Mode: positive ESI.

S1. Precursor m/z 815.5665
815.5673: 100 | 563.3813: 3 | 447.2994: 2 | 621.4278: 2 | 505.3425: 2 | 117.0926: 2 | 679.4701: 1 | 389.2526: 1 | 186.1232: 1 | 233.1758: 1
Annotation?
Ion formula probably C46H81NaO8P+. Another ion of the same compound would help confirm this. Estimated probability 0.61. RT = 584 s.
Fragment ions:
117.0926: C6H13O2+
233.1758: C12H25O4+
815.5673: C46H81NaO8P+ precursor

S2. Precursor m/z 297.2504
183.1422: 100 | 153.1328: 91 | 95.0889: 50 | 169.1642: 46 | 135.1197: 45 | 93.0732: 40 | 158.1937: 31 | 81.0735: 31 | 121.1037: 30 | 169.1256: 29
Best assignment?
No annotation. RT = 426 s

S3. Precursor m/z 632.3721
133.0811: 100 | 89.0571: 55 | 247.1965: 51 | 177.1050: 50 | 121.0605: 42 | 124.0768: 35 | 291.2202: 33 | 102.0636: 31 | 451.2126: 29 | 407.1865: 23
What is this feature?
No annotation. RT = 412 s

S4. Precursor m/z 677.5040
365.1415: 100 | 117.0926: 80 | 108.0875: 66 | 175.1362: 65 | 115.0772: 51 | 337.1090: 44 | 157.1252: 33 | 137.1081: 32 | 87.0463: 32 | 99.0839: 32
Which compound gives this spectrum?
Ion formula probably C37H70N2NaO7+. This scan alone may not settle the call. Estimated probability 0.66. RT = 542 s.
Structure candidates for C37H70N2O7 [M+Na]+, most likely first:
CC(C)CCCCCCCCCCCC(=O)OC(CCCCCCCCCCCC(C)C)CC(=O)NCC(=O)NC(CO)C(=O)O, p=36%
not listed, p=64%
Fragment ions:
87.0463: C4H7O2+
115.0772: C6H11O2+
117.0926: C6H13O2+
137.1081: C8H13N2+
157.1252: C9H17O2+

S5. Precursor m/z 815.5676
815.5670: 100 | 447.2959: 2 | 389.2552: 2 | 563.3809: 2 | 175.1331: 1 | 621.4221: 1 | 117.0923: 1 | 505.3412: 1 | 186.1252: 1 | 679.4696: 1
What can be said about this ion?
Ion formula probably C46H81NaO8P+. Another ion of the same compound would help confirm this. Estimated probability 0.58. RT = 588 s.
Fragment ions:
117.0923: C6H13O2+
175.1331: C9H19O3+
505.3412: C28H51NaO4P+
815.5670: C46H81NaO8P+ precursor

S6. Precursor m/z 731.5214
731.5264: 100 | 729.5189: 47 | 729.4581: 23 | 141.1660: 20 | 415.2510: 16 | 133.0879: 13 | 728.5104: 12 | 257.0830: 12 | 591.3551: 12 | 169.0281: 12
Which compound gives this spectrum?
Fragments with one fitting formula: 141.1660 C10H21+. RT = 521 s

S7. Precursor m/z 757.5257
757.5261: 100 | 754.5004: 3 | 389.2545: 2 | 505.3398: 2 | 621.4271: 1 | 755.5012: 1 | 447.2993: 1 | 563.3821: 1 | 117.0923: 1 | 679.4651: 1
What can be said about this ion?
Ion formula probably C42H75N2NaO6P+. Another ion of the same compound would help confirm this. RT = 565 s

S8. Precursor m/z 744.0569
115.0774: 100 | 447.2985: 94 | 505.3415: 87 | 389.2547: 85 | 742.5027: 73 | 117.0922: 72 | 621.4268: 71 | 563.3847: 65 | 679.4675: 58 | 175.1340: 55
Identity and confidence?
No confident match or formula. RT = 567 s

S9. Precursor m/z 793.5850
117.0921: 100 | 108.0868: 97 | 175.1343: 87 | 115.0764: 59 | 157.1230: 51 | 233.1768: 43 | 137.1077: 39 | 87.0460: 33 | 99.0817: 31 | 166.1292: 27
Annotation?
Fragments with one fitting formula: 87.0460 C4H7O2+. RT = 588 s

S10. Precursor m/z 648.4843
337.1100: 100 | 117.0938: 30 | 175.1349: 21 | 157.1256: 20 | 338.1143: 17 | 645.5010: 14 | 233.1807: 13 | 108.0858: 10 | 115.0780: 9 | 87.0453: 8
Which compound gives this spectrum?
Fragments with one fitting formula: 117.0938 C6H13O2+, 115.0780 C6H11O2+, 87.0453 C4H7O2+. RT = 524 s

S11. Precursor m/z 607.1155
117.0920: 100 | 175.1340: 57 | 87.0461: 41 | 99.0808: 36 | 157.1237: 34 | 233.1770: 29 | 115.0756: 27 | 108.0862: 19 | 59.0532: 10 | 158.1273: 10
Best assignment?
Fragments with one fitting formula: 87.0461 C4H7O2+. RT = 639 s

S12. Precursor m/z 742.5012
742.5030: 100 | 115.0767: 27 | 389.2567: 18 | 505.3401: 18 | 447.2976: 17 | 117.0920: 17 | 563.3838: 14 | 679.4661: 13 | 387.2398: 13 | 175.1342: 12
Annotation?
Ranked ion formulas (unconfirmed): C40H73NO9P+ (score 0.20, explains 96%). RT = 569 s

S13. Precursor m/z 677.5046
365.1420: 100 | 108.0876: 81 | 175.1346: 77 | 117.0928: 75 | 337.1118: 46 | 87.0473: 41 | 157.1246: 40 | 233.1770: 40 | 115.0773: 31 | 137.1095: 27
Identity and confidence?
Ion formula probably C37H70N2NaO7+. This scan alone may not settle the call. RT = 537 s

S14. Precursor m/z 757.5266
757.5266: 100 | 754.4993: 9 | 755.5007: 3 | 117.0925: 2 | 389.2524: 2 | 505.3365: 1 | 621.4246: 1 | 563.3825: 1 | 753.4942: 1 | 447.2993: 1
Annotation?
Ion formula probably C42H75N2NaO6P+. Another ion of the same compound would help confirm this. RT = 560 s

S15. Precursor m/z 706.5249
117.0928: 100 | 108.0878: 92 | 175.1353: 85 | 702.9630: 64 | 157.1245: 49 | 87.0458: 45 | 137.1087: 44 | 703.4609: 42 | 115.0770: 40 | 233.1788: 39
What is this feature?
Ion formula probably C41H73NO6P+. Another ion of the same compound would help confirm this. Estimated probability 0.57. RT = 550 s.
Fragment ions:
87.0458: C4H7O2+
115.0770: C6H11O2+
117.0928: C6H13O2+
157.1245: C9H17O2+
175.1353: C9H19O3+

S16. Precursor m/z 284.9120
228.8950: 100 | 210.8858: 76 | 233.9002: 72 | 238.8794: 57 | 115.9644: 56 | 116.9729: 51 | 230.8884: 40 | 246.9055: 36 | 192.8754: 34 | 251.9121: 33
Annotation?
Likely inorganic or metal-containing ion. Estimated probability 0.80. RT = 644 s

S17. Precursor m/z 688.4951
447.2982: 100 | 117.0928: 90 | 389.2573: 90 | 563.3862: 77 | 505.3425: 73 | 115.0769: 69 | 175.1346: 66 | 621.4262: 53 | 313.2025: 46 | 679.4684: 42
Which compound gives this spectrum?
Ion formula probably C37H70NO10+. Another ion of the same compound would help confirm this. Estimated probability 0.52. RT = 542 s.
Fragment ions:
115.0769: C6H11O2+
117.0928: C6H13O2+
175.1346: C9H19O3+
313.2025: C17H29O5+
389.2573: C20H37O7+
447.2982: C23H43O8+
505.3425: C26H49O9+ (C11H21NO lost)
563.3862: C29H55O10+ (C8H15N lost)

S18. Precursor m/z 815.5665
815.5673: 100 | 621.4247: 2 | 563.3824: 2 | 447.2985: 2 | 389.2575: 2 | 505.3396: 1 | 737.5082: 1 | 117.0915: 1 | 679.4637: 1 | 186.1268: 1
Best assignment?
Ion formula probably C46H81NaO8P+. Another ion of the same compound would help confirm this. RT = 585 s

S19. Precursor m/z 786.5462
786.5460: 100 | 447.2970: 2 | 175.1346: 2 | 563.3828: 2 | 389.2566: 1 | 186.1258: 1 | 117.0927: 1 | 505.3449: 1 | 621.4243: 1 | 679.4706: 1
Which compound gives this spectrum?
Ion formula probably C44H78NNaO7P+. Another ion of the same compound would help confirm this. Estimated probability 0.62. RT = 572 s.
Fragment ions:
117.0927: C6H13O2+
175.1346: C9H19O3+
186.1258: C11H17NNa+
786.5460: C44H78NNaO7P+ precursor

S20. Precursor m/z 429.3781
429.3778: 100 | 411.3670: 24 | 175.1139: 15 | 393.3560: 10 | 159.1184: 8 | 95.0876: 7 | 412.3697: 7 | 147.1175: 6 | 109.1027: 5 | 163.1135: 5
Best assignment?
Tentatively CCC(CCC(C)C1CCC2C3C(=O)C=C4CC(O)CCC4(C)C3CCC12C)C(C)C or a related isomer (C29H48O2, [M+H]+). Class: Steroids and steroid derivatives. Estimated probability 0.51. RT = 563 s.
Structure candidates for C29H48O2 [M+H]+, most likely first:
CCC(CCC(C)C1CCC2C3C(=O)C=C4CC(O)CCC4(C)C3CCC12C)C(C)C, p=35%
CCC(CCC(C)C1CCC2C3C(C=O)=C4CC(O)CCC4(C)C3CCC12C)C(C)C, p=7%
Stigmastane-3,6-dione, CCC(CCC(C)C1CCC2C3CC(=O)C4CC(=O)CCC4(C)C3CCC12C)C(C)C, p=5%
not listed, p=53%
Fragment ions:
95.0876: C7H11+
109.1027: C8H13+
147.1175: C11H15+
159.1184: C12H15+
163.1135: C11H15O+
175.1139: C12H15O+
393.3560: C29H45+ (2 H2O lost)
411.3670: C29H47O+ (H2O lost)
429.3778: C29H49O2+ precursor

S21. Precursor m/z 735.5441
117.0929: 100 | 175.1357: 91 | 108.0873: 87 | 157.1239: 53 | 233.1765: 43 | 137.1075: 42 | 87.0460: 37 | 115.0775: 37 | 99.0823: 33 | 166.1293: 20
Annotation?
Ion formula probably C42H76N2O6P+. This scan alone may not settle the call. Estimated probability 0.78. RT = 562 s.
Fragment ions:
87.0460: C4H7O2+
99.0823: C6H11O+
115.0775: C6H11O2+
117.0929: C6H13O2+
137.1075: C8H13N2+
157.1239: C9H17O2+

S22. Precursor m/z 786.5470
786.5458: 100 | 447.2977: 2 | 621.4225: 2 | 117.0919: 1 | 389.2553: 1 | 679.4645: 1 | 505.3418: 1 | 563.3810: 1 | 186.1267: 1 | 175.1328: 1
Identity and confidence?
Ion formula probably C44H78NNaO7P+. Another ion of the same compound would help confirm this. RT = 573 s

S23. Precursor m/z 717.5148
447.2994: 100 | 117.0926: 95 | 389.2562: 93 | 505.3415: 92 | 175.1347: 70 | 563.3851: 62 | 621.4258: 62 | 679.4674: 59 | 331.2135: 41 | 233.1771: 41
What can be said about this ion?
Ranked ion formulas (unconfirmed): C39H73O11+ (score 0.11, explains 90%). RT = 552 s

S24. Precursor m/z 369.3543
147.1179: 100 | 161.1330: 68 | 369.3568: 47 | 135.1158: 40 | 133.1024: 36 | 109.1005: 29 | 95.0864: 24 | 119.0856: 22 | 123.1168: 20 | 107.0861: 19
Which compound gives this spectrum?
Tentatively 5beta-cholestane-3alpha,7alpha-diol, CC(C)CCCC(C)C1CCC2C3C(O)CC4CC(O)CCC4(C)C3CCC12C or a related isomer (C27H48O2, [M+H-2H2O]+). Class: Steroids and steroid derivatives. Estimated probability 0.51. RT = 627 s.
Structure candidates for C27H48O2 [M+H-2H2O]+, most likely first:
5-beta-cholestan-3-beta,6-beta-diol, CC(C)CCCC(C)C1CCC2C3CC(O)C4CC(O)CCC4(C)C3CCC12C, p=13%
CC(C)CCCC(C)C1CCC2C3CCC4CC(O)CC(O)C4(C)C3CCC12C, p=6%
5beta-cholestane-3alpha,7alpha-diol, CC(C)CCCC(C)C1CCC2C3C(O)CC4CC(O)CCC4(C)C3CCC12C, p=5%
5alpha-Hydroxycholesterol, CC(C)CCCC(C)C1CCC2C3CCC4(O)CC(O)CCC4(C)C3CCC12C, p=5%
not listed, p=71%
Fragment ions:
95.0864: C7H11+
107.0861: C8H11+
109.1005: C8H13+
119.0856: C9H11+
123.1168: C9H15+
133.1024: C10H13+
147.1179: C11H15+
161.1330: C12H17+
369.3568: C27H45+ precursor

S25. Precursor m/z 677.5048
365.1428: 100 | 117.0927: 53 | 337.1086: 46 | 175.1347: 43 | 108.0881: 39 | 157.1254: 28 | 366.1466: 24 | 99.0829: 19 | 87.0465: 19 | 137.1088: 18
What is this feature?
Ion formula probably C37H70N2NaO7+. This scan alone may not settle the call. RT = 536 s

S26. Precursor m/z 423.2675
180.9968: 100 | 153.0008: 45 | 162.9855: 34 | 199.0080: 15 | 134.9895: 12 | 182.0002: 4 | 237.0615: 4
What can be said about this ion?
Ranked ion formulas (unconfirmed): C23H39N2O3S+ (score 0.22, explains 89%). RT = 447 s

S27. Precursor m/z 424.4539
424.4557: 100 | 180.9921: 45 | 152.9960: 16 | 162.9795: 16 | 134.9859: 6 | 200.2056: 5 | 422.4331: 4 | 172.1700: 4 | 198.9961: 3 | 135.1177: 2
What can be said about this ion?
Ion formula probably C28H58NO+. This scan alone may not settle the call. RT = 653 s

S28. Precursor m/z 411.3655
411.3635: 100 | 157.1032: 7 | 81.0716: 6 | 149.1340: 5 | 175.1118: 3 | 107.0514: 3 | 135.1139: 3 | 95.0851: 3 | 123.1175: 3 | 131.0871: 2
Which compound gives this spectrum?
Composition C29H47O+; not identified further. Class: Steroids and steroid derivatives. This scan alone may not settle the call. Estimated probability 0.95. RT = 639 s.
Structure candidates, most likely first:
Stigmasta-3,5-dien-7-one, CCC(CCC(C)C1CCC2C3C(=O)C=C4C=CCCC4(C)C3CCC12C)C(C)C as [M+H]+, p=21%
CCC(CCC(C)C1CCC2C3C(=O)C=C4CC(O)CCC4(C)C3CCC12C)C(C)C as [M+H-H2O]+, p=5%
CCC(CCC(C)C1CCC2C3=CC=C4CC(O)C=CC4(C)C3CCC21C)C(C)C as [M+H]+, p=4%
not listed, p=70%
Fragment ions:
81.0716: C6H9+
95.0851: C7H11+
107.0514: C7H7O+
123.1175: C9H15+
131.0871: C10H11+
149.1340: C11H17+
157.1032: C12H13+
175.1118: C12H15O+
411.3635: C29H47O+ precursor

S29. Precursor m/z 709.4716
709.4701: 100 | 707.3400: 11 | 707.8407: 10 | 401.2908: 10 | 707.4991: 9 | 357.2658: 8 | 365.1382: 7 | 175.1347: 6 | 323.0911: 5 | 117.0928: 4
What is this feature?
Not annotated. RT = 547 s

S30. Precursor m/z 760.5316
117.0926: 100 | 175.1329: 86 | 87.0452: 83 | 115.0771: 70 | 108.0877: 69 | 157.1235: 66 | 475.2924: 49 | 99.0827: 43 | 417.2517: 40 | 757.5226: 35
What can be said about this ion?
Fragments with one fitting formula: 87.0452 C4H7O2+. RT = 581 s

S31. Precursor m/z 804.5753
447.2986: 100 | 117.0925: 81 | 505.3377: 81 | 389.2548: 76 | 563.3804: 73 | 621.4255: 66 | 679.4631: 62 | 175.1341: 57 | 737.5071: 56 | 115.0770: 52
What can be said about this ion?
No annotation. RT = 589 s

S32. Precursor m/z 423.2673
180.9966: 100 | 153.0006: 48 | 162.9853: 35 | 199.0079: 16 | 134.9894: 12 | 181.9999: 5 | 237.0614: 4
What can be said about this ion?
Ranked ion formulas (unconfirmed): C23H39N2O3S+ (score 0.15, explains 86%). RT = 449 s

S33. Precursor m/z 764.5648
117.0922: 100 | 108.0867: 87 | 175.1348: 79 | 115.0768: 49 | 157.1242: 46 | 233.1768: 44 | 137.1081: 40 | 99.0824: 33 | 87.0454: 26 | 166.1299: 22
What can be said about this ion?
Ion formula probably C44H79NO7P+. This scan alone may not settle the call. Estimated probability 0.63. RT = 573 s.
Fragment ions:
87.0454: C4H7O2+
99.0824: C6H11O+
115.0768: C6H11O2+
117.0922: C6H13O2+
157.1242: C9H17O2+
175.1348: C9H19O3+
233.1768: C12H25O4+

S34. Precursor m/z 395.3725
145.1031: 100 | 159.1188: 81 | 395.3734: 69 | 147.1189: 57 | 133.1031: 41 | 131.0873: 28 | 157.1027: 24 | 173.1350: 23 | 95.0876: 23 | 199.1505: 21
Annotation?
Ion formula probably C29H47+. Class: Steroids and steroid derivatives. This scan alone may not settle the call. Estimated probability 0.84. RT = 553 s.
Structure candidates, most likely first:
Ikshusterol, CCC(CCC(C)C1CCC2C3C(O)C=C4CC(O)CCC4(C)C3CCC12C)C(C)C as [M+H-2H2O]+, p=13%
Stigmast-4-ene-3,6-diol, CCC(CCC(C)C1CCC2C3CC(O)C4=CC(O)CCC4(C)C3CCC12C)C(C)C as [M+H-2H2O]+, p=3%
CCC(CCC(C)C1CCC2C3C=CC4=CC=CCC4(C)C3CCC12C)C(C)C as [M+H]+, p=3%
not listed, p=81%
Fragment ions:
95.0876: C7H11+
131.0873: C10H11+
133.1031: C10H13+
145.1031: C11H13+
147.1189: C11H15+
157.1027: C12H13+
159.1188: C12H15+
173.1350: C13H17+
199.1505: C15H19+ (C14H28 lost)
395.3734: C29H47+ precursor

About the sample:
Organism or sample type: Homo sapiens
Mass spectrometer: maXis
Preparation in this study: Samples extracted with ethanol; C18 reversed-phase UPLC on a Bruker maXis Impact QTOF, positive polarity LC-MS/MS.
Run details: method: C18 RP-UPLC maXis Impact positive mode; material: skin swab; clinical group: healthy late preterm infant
